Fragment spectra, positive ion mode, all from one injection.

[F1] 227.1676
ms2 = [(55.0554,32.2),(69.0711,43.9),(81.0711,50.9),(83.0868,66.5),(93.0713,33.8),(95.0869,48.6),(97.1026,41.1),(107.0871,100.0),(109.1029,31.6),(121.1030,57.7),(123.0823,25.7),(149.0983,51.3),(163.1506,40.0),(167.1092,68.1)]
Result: Mass differences fit CH2O2 + H2O to 163.1506. No formula scored well. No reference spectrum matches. It comes off at 9.0 min.

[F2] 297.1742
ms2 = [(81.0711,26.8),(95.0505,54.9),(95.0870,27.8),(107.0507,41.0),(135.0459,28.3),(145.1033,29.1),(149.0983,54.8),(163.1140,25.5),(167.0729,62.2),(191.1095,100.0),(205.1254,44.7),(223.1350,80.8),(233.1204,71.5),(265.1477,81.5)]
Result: Mass differences fit CH4O to 265.1477. No formula scored well. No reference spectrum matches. It comes off at 9.0 min.

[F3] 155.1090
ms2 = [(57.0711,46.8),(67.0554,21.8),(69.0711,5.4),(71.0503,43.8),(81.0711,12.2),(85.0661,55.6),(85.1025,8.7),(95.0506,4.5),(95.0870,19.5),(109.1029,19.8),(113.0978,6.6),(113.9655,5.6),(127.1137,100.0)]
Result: Mass differences fit CO to 127.1137, CH2O2 to 109.1029, C2H4O2 to 95.0870. No formula scored well. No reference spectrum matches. It comes off at 9.0 min.

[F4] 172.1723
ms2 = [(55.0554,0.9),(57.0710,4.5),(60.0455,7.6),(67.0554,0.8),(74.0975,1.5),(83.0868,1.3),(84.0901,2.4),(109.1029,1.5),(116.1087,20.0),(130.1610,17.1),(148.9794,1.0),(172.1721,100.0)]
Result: Mass differences fit C2H2O to 130.1610, C4H8 to 116.1087. No formula scored well. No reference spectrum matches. It comes off at 9.0 min.

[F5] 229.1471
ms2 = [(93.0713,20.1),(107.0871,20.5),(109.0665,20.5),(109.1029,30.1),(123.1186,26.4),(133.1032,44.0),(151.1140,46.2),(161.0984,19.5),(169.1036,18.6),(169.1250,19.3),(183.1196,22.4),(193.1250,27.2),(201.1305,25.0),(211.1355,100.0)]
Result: Mass differences fit H2O to 211.1355, 2 H2O to 193.1250, C2H4O2 to 169.1250. No formula scored well. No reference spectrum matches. It comes off at 9.0 min.

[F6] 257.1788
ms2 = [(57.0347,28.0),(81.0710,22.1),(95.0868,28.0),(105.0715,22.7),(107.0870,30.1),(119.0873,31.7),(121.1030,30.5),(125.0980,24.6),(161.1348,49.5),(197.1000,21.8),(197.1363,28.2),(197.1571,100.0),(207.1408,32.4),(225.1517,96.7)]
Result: Mass differences fit CH4O to 225.1517, C2H4O2 to 197.1571. No formula scored well. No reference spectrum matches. It comes off at 9.0 min.

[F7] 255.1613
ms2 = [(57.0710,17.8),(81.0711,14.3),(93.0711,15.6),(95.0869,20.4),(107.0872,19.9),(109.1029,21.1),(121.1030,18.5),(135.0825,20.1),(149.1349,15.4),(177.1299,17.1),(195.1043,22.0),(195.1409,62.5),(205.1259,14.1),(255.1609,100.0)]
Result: Mass differences fit C2H4O2 to 195.1409, C6H10O4 to 109.1029. No formula scored well. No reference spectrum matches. It comes off at 9.0 min.

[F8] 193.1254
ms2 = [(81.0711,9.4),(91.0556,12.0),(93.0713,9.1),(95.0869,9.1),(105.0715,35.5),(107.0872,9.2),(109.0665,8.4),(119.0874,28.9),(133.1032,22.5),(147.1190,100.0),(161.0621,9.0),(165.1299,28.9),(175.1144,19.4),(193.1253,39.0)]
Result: Ion formula probably C9H21O2S+. The call may need more than this one scan. It comes off at 9.1 min.

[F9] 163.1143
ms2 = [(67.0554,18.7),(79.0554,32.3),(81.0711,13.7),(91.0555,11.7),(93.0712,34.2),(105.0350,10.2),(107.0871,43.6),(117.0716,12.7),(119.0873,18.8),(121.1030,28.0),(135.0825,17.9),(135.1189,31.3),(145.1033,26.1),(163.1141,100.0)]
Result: Mass differences fit H2O to 145.1033, CO to 135.1189, C2H4 to 135.0825, C2H2O to 121.1030. No formula scored well. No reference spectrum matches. It comes off at 9.1 min.

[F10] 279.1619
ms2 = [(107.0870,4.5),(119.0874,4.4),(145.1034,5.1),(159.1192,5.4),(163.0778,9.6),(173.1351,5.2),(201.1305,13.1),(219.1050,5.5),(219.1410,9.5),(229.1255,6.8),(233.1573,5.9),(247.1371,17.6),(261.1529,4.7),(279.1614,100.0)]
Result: Mass differences fit CH2O2 to 233.1573, C2H4O2 to 219.1410. No formula scored well. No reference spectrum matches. It comes off at 9.1 min.

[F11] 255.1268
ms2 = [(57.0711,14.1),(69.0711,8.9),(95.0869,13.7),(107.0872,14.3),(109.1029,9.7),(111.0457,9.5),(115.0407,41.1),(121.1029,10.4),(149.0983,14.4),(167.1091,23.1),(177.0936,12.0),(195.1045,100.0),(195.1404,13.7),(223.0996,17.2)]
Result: Mass differences fit CH4O to 223.0996, C2H4O2 to 195.1045. No formula scored well. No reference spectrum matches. It comes off at 9.1 min.

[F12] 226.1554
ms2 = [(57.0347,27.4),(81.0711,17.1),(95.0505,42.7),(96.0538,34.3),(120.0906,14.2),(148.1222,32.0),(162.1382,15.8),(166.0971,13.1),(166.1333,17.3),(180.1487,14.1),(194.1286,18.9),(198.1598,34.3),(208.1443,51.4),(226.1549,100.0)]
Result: Mass differences fit H2O to 208.1443, CO to 198.1598, CH4O to 194.1286, C2H4O2 to 166.1333. By mass alone: 166.1333 C9H16N3+, 166.0971 C8H12N3O+. No formula scored well. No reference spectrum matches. It comes off at 9.1 min.

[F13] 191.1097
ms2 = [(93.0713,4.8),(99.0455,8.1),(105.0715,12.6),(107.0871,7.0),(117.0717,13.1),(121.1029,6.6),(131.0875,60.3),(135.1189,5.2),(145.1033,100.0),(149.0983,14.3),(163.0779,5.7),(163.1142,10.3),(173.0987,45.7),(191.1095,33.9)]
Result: Mass differences fit H2O to 173.0987, C2H2O to 149.0983, CH2O2 to 145.1033, C2H4O2 to 131.0875. No formula scored well. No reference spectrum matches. It comes off at 9.1 min.

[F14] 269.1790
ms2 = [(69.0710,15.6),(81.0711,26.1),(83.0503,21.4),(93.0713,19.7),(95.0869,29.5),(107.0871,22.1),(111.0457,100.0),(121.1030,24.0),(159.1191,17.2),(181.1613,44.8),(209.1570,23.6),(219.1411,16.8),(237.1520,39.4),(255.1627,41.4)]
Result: Mass differences fit CH4O to 237.1520, C2H4O2 to 209.1570. No formula scored well. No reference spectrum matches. It comes off at 9.1 min.

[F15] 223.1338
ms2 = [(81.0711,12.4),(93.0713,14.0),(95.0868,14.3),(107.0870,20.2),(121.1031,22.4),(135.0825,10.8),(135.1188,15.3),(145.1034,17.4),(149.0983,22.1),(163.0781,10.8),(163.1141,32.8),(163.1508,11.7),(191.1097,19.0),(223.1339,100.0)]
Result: No formula scored well. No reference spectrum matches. It comes off at 9.2 min.

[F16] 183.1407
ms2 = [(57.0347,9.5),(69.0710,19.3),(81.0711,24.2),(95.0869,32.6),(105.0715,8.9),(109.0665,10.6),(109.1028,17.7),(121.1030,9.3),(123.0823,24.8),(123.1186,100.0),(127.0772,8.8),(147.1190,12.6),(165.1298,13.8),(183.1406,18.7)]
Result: Mass differences fit H2O to 165.1298, 2 H2O to 147.1190, C2H4O2 to 123.1186. No formula scored well. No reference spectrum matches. It comes off at 9.2 min.

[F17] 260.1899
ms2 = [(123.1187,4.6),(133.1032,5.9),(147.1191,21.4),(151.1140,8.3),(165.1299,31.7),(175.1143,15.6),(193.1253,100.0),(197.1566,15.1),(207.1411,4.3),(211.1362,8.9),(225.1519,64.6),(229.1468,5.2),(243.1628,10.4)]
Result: Mass differences fit NH3 to 243.1628, H2O + NH3 to 225.1519. No formula scored well. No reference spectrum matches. It comes off at 9.2 min.

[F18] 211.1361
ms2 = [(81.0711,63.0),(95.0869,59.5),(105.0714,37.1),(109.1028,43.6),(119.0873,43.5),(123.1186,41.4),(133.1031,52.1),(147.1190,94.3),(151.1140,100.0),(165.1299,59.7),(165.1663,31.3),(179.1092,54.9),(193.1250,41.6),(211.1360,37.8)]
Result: Mass differences fit CH4O to 179.1092, CH2O2 to 165.1299, C2H4O2 to 151.1140, CH2O2 + H2O to 147.1190. No formula scored well. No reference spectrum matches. It comes off at 9.3 min.

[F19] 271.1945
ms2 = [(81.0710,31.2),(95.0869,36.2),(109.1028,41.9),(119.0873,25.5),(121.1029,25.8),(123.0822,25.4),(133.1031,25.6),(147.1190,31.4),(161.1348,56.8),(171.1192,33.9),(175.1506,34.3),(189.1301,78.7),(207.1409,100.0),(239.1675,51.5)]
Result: Mass differences fit CH4O to 239.1675. No formula scored well. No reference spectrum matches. It comes off at 9.3 min.

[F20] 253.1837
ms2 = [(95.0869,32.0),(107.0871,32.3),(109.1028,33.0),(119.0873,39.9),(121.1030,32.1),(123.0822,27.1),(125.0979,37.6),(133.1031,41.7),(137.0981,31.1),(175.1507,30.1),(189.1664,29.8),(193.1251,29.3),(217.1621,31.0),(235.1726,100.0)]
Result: Mass differences fit H2O to 235.1726, 2 H2O to 217.1621. No formula scored well. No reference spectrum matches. It comes off at 9.3 min.

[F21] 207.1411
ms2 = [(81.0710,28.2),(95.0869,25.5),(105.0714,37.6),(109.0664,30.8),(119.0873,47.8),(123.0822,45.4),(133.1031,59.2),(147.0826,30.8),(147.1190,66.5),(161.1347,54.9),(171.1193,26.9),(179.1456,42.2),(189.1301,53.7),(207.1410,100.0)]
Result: Mass differences fit H2O to 189.1301, CO to 179.1456, CH2O2 to 161.1347, C2H4O2 to 147.1190. No formula scored well. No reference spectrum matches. It comes off at 9.3 min.

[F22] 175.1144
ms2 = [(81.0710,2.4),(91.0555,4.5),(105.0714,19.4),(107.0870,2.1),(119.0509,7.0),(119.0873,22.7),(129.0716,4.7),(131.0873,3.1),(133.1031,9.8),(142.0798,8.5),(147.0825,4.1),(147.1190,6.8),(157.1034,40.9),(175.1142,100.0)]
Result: Mass differences fit H2O to 157.1034, CO to 147.1190, C2H2O to 133.1031, C4H8 to 119.0509. No formula scored well. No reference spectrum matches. It comes off at 9.3 min.

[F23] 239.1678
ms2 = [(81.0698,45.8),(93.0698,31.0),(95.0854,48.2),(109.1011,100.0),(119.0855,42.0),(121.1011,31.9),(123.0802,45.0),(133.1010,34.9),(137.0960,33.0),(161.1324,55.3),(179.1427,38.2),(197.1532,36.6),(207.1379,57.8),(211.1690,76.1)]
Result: No formula scored well. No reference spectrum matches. It comes off at 9.3 min.

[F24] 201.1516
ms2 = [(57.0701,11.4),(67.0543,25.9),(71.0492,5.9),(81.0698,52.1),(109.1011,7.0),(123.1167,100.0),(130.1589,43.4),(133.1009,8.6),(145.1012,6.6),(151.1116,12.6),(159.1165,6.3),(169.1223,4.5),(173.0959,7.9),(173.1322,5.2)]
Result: By mass alone: 173.1322 C13H17+, 159.1165 C12H15+, 145.1012 C11H13+, 133.1009 C10H13+. No formula scored well. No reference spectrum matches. It comes off at 9.3 min.

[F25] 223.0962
ms2 = [(81.0697,9.0,"C6H9+"),(83.0853,12.4,"C6H11+"),(93.0696,11.0,"C7H9+"),(95.0853,11.8,"C7H11+"),(107.0853,15.4,"C8H11+"),(121.0646,9.1,"C8H9O+"),(121.1009,22.9,"C9H13+"),(135.1166,11.6,"C10H15+ loss of C2O4"),(149.0230,100.0,"C8H5O3+ loss of C4H10O"),(149.0594,9.2,"C9H9O2+ loss of C3H6O2"),(149.1321,12.3),(163.1113,12.5),(177.0543,23.6,"C10H9O3+ loss of C2H6O"),(177.1271,12.4)]
Result: Tentatively Diethyl phthalate, CCOC(=O)c1ccccc1C(=O)OCC or a related isomer (C12H14O4, [M+H]+). Estimated probability 0.59. It comes off at 9.5 min.
Possible structures for C12H14O4 [M+H]+ (probability): Diethyl phthalate, CCOC(=O)c1ccccc1C(=O)OCC, p=0.11; none of these, p=0.89

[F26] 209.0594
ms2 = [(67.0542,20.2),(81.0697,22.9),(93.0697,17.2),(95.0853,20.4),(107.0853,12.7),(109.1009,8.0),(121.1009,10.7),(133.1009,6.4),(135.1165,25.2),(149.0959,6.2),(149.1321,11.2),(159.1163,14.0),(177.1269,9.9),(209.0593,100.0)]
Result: By mass alone: 67.0542 C5H7+. No formula scored well. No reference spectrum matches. It comes off at 9.6 min.

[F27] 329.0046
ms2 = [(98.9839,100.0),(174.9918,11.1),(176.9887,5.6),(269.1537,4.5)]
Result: Ion formula probably C9H19Cl3O4P+. Likely class: Organic phosphoric acids and derivatives. The selected precursor is its M+2 isotope peak. Estimated probability 0.74. It comes off at 9.6 min.

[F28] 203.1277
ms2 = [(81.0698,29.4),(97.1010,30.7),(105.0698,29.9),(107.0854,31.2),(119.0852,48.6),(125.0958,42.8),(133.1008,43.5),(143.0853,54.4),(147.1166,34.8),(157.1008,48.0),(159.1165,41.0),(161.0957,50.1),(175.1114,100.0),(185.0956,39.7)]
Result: Ion formula C10H19O4+; adduct and structure open. This scan alone may not settle the call. It comes off at 9.7 min.

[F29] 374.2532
ms2 = [(95.0852,15.4,"C7H11+"),(107.0852,15.8,"C8H11+"),(111.0438,16.6,"C6H7O2+"),(187.1475,20.8,"C14H19+"),(211.1475,17.6,"C16H19+"),(229.1582,37.6,"C16H21O+"),(247.1688,100.0,"C16H23O2+"),(257.1534,14.4,"C17H21O2+"),(261.1847,30.2,"C17H25O2+"),(275.1634,43.9,"C17H23O3+ loss of C2H13NO3"),(279.1949,17.8,"C17H27O3+ loss of C2H9NO3"),(293.1740,43.0,"C17H25O4+ loss of C2H11NO2"),(307.1897,43.2,"C18H27O4+ loss of CH9NO2"),(325.1995,15.6,"C18H29O5+ loss of CH7NO")]
Result: Tentatively dimethyl 6,12-dioxoheptadecanedioate, COC(=O)CCCCC(=O)CCCCCC(=O)CCCCC(=O)OC or a related isomer (C19H32O6, [M+NH4]+). Likely class: Fatty Acyls. Estimated probability 0.50. It comes off at 9.9 min.

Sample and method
Source given for the study: environmental samples
Material: marine dissolved organic matter, PPL extract
Extract: PPL solid-phase extraction
Method: laboratory 16
Dataset: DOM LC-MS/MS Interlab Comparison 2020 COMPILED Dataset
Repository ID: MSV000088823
